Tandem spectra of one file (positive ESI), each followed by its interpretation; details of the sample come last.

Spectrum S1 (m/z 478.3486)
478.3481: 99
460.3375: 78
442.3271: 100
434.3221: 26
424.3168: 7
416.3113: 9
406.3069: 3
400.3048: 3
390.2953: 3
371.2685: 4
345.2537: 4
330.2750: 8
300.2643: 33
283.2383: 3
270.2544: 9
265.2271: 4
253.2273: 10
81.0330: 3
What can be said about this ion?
Losses from the precursor: H2O to 460.3375, 2 H2O to 442.3271. Ranked ion formulas (unconfirmed): C23H48N3O7+ (89% of fragment height). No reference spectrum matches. Retention 8.2 min.

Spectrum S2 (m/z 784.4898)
656.0466: 4
501.6747: 4
461.5551: 5
369.3249: 4
328.2024: 4
247.8150: 4
213.9077: 4
177.1112: 7 [C8H17O4+ from *CCOCCOCCOCCO]
133.0858: 53 [C6H13O3+ from *CCOCCOCCO]
107.0699: 8 [C4H11O3+ from *OCCOCCO]
89.0595: 100 [C4H9O2+ from *CCOCCO]
87.0439: 24 [C4H7O2+]
84.9840: 4
Annotation?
Likely HO-PEG17-OH, OCCOCCOCCOCCOCCOCCOCCOCCOCCOCCOCCOCCOCCOCCOCCOCCOCCO (C34H70O18, [M+NH4]+). Class: Organooxygen compounds. Retention 8.2 min.
Chance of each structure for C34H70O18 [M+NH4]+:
- HO-PEG17-OH, OCCOCCOCCOCCOCCOCCOCCOCCOCCOCCOCCOCCOCCOCCOCCOCCOCCO: 86%
- other: 14%

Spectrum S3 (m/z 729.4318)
729.4326: 11 [precursor]
515.2808: 3
494.3543: 3
433.4241: 3
276.1956: 100 [C17H26NO2+]
258.1853: 96 [C17H24NO+]
230.1902: 12 [C16H24N+]
213.0180: 3
176.1430: 3
163.1357: 12 [C11H17N+•]
162.1273: 15 [C11H16N+]
150.1277: 51 [C10H16N+]
148.1113: 3
135.0803: 87 [C9H11O+]
124.1119: 85 [C8H14N+]
114.0382: 3
Identity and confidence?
Ion formula probably C40H61N2O10+. Retention 8.3 min.

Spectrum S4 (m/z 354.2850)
309.2278: 5 [C15H33O6+ (C2H7N lost)]
298.1622: 14
279.6896: 4
181.1611: 5
175.1312: 15
135.0997: 7
117.0907: 63 [C6H13O2+]
114.8402: 4
110.0487: 6
107.8531: 4
103.0751: 5 [C5H11O2+]
100.9456: 5
97.9603: 4
86.9246: 4
64.9501: 4
61.9661: 4
60.9030: 4
59.0489: 100 [C3H7O+]
Identity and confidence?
Ion formula probably C17H40NO6+. A better scan would help confirm this. Retention 8.5 min.

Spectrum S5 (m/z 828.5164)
787.2687: 2
777.6691: 2
772.6976: 2
543.9771: 3
446.9529: 2
431.0714: 3
361.8667: 2
335.9131: 4
293.2348: 2
282.7962: 3
185.0352: 3
177.1117: 6 [C8H17O4+]
133.0859: 53 [C6H13O3+]
117.0915: 4 [C6H13O2+]
117.0738: 3
107.0697: 4
89.0595: 100 [C4H9O2+]
87.0439: 19 [C4H7O2+]
What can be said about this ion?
Tentatively OCCOCCOCCOCCOCCOCCOCCOCCOCCOCCOCCOCCOCCOCCOCCOCCOCCOCCO (C36H74O19, [M+NH4]+). Class: Organooxygen compounds. Retention 8.5 min.
Chance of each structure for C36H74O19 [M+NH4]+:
- OCCOCCOCCOCCOCCOCCOCCOCCOCCOCCOCCOCCOCCOCCOCCOCCOCCOCCO: 68%
- other: 32%

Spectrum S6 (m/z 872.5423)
668.5054: 6
628.5715: 6
320.8137: 7
177.1118: 7 [C8H17O4+ from *CCOCCOCCOCCO]
158.0877: 8
133.0855: 52 [C6H13O3+ from *CCOCCOCCO]
89.0594: 100 [C4H9O2+ from *CCOCCO]
87.0438: 28 [C4H7O2+]
75.1088: 7
What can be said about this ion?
Likely OCCOCCOCCOCCOCCOCCOCCOCCOCCOCCOCCOCCOCCOCCOCCOCCOCCOCCOCCO (C38H78O20, [M+NH4]+). Class: Organooxygen compounds. Retention 8.8 min.
Chance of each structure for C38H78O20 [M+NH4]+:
- OCCOCCOCCOCCOCCOCCOCCOCCOCCOCCOCCOCCOCCOCCOCCOCCOCCOCCOCCO: 72%
- other: 28%

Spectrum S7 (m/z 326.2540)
315.8582: 6
280.2527: 6
255.0454: 6
251.0470: 26
233.0360: 53
229.1008: 12
228.0930: 7
171.0795: 10
163.1326: 66 [C8H19O3+]
153.0695: 25
107.0699: 60 [C4H11O3+]
103.0751: 100 [C5H11O2+]
101.0959: 21 [C6H13O+]
89.0593: 38 [C4H9O2+]
87.0437: 18 [C4H7O2+]
83.0852: 6 [C6H11+]
59.0490: 7 [C3H7O+]
What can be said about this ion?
Ion C15H36NO6+, likely [M+NH4]+ of C15H32O6; structure open. Class: Organooxygen compounds. Retention 8.9 min.

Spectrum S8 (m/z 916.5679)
808.0978: 5
669.5455: 5
638.5048: 5
333.1534: 5 [C15H25O8+]
282.1535: 5 [C11H24NO7+]
282.1247: 5
273.9378: 5
261.7612: 5
238.2529: 5 [C16H32N+]
147.8411: 5
133.0857: 57 [C6H13O3+ from *CCOCCOCCO]
131.0692: 7 [C6H11O3+]
127.1181: 7
103.0797: 5
89.0593: 100 [C4H9O2+ from *CCOCCO]
87.0439: 26 [C4H7O2+]
64.0312: 5
61.0669: 5
What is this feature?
Likely OCCOCCOCCOCCOCCOCCOCCOCCOCCOCCOCCOCCOCCOCCOCCOCCOCCOCCOCCOCCO (C40H82O21, [M+NH4]+). Class: Organooxygen compounds. Retention 8.9 min.
Chance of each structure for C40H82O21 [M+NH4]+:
- OCCOCCOCCOCCOCCOCCOCCOCCOCCOCCOCCOCCOCCOCCOCCOCCOCCOCCOCCOCCO: 73%
- other: 27%

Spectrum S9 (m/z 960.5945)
909.0875: 4
798.9062: 4
670.2547: 5
654.9677: 4
635.6625: 7
584.9879: 4
490.1078: 4
339.9117: 5
266.2090: 4
177.1122: 5 [C8H17O4+ from *CCOCCOCCOCCO]
133.0859: 40 [C6H13O3+ from *CCOCCOCCO]
107.0701: 5 [C4H11O3+ from *OCCOCCO]
102.0094: 4
101.0423: 4
89.0595: 100 [C4H9O2+ from *CCOCCO]
87.0437: 26 [C4H7O2+]
82.8935: 5
80.9582: 4
What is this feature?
Likely OCCOCCOCCOCCOCCOCCOCCOCCOCCOCCOCCOCCOCCOCCOCCOCCOCCOCCOCCOCCOCCO (C42H86O22, [M+NH4]+). Class: Organooxygen compounds. Retention 9.1 min.
Chance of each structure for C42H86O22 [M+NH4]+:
- OCCOCCOCCOCCOCCOCCOCCOCCOCCOCCOCCOCCOCCOCCOCCOCCOCCOCCOCCOCCOCCO: 74%
- other: 26%

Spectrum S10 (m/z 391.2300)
391.2293: 79 [precursor]
373.2196: 100 [C17H34NaO7+ (H2O lost)]
149.0309: 4
149.0190: 10
Identity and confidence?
Ion formula probably C17H36NaO8+. Retention 9.2 min.

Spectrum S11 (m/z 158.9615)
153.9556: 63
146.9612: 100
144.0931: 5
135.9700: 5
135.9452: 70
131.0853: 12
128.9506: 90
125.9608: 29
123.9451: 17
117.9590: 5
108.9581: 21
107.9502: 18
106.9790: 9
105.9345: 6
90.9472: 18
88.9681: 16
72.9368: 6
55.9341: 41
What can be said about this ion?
Reads as inorganic or metal-containing ion. Retention 9.2 min.

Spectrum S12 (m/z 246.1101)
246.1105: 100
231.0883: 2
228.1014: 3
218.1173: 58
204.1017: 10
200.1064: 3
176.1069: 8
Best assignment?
Ion formula C12H17NNaO3+; adduct and structure open. Another ion of the same compound would help confirm this. Retention 9.4 min.

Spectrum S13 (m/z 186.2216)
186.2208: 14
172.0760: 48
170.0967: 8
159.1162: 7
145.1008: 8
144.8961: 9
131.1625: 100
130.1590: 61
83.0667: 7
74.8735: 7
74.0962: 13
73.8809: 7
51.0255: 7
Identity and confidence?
Ion formula C12H28N+; adduct and structure open. Retention 9.5 min.

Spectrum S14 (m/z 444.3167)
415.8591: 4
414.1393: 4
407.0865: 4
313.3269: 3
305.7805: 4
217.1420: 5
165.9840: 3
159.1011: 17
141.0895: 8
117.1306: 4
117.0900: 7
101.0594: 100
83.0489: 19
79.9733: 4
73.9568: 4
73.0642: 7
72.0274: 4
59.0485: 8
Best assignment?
Low-mass fragments fit 159.1011 C8H15O3+, 101.0594 C5H9O2+, 83.0489 C5H7O+, 73.0642 C4H9O+. Formula: undetermined. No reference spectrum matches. Retention 9.6 min.

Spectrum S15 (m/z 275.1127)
217.0638: 5
215.1428: 4
159.0650: 100 [C7H11O4+]
117.0544: 17 [C5H9O3+]
57.0333: 12 [C3H5O+]
What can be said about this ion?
Ion formula probably C12H19O7+. Retention 9.7 min.
Chance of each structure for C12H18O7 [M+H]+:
- 2,3-diacetyloxypropyl 4-oxopentanoate, CC(=O)CCC(=O)OCC(COC(C)=O)OC(C)=O: 9%
- CC(=O)CCC(=O)OC(COC(C)=O)COC(C)=O (in silico): 8%
- other: 83%

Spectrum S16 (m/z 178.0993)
178.0991: 100 [precursor]
150.0913: 4
142.1226: 11 [C8H16NO+ (HCl lost)]
125.0959: 21
124.1119: 2 [C8H14N+ (H3ClO lost)]
107.0853: 7
100.1118: 6 [C6H14N+ (C2H3ClO lost)]
100.0754: 5 [C5H10NO+ (C3H7Cl lost)]
97.1009: 38 [C7H13+ (CH4ClNO lost)]
86.0598: 5 [C4H8NO+ (C4H9Cl lost)]
83.0852: 23 [C6H11+ (C2H6ClNO lost)]
83.0489: 1
81.0697: 2 [C6H9+ (C2H8ClNO lost)]
79.0540: 2 [C6H7+ (C2H10ClNO lost)]
72.0439: 1
69.0695: 2 [C5H9+]
57.0696: 3 [C4H9+]
55.0540: 5 [C4H7+]
Which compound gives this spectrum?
Tentatively 8-chlorooctanamide, NC(=O)CCCCCCCCl (C8H16ClNO, [M+H]+). Class: Fatty Acyls. Retention 9.9 min.
Chance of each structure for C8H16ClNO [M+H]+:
- 8-chlorooctanamide, NC(=O)CCCCCCCCl: 64%
- other: 36%

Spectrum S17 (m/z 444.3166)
367.4478: 9
295.0147: 6
217.1422: 6 [C11H21O4+]
205.1201: 6
195.9003: 5
177.1502: 5
169.9039: 5
159.1015: 22 [C8H15O3+]
112.9963: 6
101.0596: 100 [C5H9O2+]
83.0485: 13 [C5H7O+]
78.0318: 5
73.0644: 5 [C4H9O+]
71.0488: 6 [C4H7O+]
59.0524: 5
59.0487: 8 [C3H7O+]
What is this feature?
Ion C20H46NO9+, likely [M+NH4]+ of C20H42O9; structure open. Class: Organooxygen compounds. Retention 10.0 min.

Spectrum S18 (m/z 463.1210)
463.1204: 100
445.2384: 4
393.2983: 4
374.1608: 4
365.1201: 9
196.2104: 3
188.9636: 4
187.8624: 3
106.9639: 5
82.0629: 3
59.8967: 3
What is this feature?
Ion formula C20H24NaO11+; adduct and structure open. Another ion of the same compound would help confirm this. Retention 10.1 min.

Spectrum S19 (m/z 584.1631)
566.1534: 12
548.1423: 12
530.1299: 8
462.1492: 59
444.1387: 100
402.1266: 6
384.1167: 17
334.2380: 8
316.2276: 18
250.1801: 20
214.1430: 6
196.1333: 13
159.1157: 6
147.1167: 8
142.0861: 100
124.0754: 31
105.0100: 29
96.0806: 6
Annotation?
Losses from the precursor: H2O to 566.1534, 2 H2O to 548.1423. Low-mass fragments fit 147.1167 C11H15+, 142.0861 C7H12NO2+, 124.0754 C7H10NO+, 96.0806 C6H10N+. Formula: undetermined. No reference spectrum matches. Retention 10.5 min.

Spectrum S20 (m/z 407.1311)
407.1324: 100 [precursor]
349.1257: 71 [C16H22NaO7+ (C2H2O2 lost)]
315.9991: 9
291.0473: 38 [C12H12NaO7+]
264.8060: 4
247.0136: 3
241.7381: 4
226.7428: 3
207.0663: 4
193.0496: 4 [C10H9O4+]
186.2216: 38
183.9268: 3
174.1156: 3
171.0990: 3 [C7H16NaO3+]
164.8825: 6
131.0169: 3
70.9728: 3
61.0187: 3
Annotation?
Ion formula probably C18H24NaO9+. A better scan would help confirm this. Retention 10.5 min.

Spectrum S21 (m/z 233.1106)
233.1109: 100 [precursor]
215.1420: 3
215.1059: 2
215.0255: 3
191.1427: 2
189.1281: 2
187.1483: 3
187.1115: 4
175.1117: 4
173.1324: 3 [C13H17+ (N2S lost)]
173.0959: 2
168.0569: 2
159.1168: 3 [C12H15+ (CH2N2S lost)]
151.0323: 63 [C7H7N2S+ (C6H10 lost)]
149.0960: 4
145.1011: 2
119.0855: 2
83.0854: 2
Identity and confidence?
Ion C13H17N2S+, likely [M+H]+ of C13H16N2S; structure open. A better scan would help confirm this. Retention 10.5 min.
Chance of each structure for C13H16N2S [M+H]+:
- N-Cyclohexyl-1,3-benzothiazol-2-amine, c1ccc2sc(NC3CCCCC3)nc2c1: 30%
- other: 70%

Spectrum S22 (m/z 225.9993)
225.9990: 29 [precursor]
207.9884: 78 [C9H6NOS2+ (H2O lost)]
198.0041: 8 [C8H8NOS2+ (CO lost)]
179.9935: 100 [C8H6NS2+ (CH2O2 lost)]
Best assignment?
Likely 2-(1,3-benzothiazol-2-ylsulfanyl)acetic acid, O=C(O)CSc1nc2ccccc2s1 (C9H7NO2S2, [M+H]+). Class: Benzothiazoles. Retention 10.7 min.
Chance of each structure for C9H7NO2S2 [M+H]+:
- 2-(1,3-benzothiazol-2-ylsulfanyl)acetic acid, O=C(O)CSc1nc2ccccc2s1: 79%
- other: 21%

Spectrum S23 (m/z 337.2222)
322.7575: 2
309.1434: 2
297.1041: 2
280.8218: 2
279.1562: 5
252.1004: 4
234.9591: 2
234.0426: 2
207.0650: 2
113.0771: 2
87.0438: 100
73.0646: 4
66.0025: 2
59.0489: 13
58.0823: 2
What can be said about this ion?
Ranked ion formulas (unconfirmed): C16H33O7+ (42% of fragment height). Top candidate: [M+H]+ of C16H32O7. Assuming C16H33O7+: main product ions: 87.0438 C4H7O2+, 59.0489 C3H7O+. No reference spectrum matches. Retention 10.7 min.

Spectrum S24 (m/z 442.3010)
424.2470: 11
409.2215: 3
392.2217: 4
368.1852: 25
353.1614: 3
350.2119: 5
336.1566: 3
328.1515: 4
294.1477: 5
290.1533: 3
277.1216: 3
175.0969: 3
157.0858: 3
135.0645: 3
117.0906: 4 [C6H13O2+]
117.0544: 100 [C5H9O3+]
101.0591: 4
59.0489: 33 [C3H7O+]
Best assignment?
Ion formula probably C20H44NO9+. Retention 10.7 min.

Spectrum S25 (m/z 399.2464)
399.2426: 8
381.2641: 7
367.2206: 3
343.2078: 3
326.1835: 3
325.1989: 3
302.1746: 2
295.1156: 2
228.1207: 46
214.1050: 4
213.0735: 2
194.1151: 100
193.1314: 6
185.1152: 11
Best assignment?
Ranked ion formulas (unconfirmed): C18H36N2NaO6+ (72% of fragment height). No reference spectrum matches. Retention 10.8 min.

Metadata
Source given for the study: environmental samples
Instrument: Q Exactive
Preparation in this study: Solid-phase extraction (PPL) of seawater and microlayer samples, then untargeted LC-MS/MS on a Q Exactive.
Material: filter
Extract: solid-phase extraction (PPL)
Setting: seaspray mesocosm
Study: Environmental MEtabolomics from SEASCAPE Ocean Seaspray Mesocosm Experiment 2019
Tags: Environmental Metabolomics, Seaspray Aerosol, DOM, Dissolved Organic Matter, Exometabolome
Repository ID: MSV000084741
